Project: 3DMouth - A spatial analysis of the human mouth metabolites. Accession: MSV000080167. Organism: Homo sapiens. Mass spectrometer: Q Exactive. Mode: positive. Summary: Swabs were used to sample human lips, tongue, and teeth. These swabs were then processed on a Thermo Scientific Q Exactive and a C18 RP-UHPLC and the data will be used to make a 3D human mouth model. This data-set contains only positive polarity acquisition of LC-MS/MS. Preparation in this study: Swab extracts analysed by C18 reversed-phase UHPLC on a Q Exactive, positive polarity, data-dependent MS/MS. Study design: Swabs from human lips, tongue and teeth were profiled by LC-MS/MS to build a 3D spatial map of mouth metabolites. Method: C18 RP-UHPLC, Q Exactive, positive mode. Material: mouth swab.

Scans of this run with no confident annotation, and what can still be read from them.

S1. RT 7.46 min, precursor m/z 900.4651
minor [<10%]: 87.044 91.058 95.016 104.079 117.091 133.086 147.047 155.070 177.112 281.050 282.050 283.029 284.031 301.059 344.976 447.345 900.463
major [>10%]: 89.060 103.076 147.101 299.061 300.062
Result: Likely siloxane background ion.

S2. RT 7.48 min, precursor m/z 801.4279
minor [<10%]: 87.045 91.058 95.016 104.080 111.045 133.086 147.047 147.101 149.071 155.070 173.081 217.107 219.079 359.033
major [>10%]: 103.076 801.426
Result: Small ions: 111.045 C6H7O2+, 87.045 C4H7O2+.

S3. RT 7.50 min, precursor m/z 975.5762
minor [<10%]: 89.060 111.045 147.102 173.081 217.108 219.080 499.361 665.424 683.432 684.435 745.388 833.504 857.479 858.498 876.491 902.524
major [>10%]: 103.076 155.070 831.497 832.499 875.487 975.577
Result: Small ions: 111.045 C6H7O2+, 89.060 C4H9O2+.
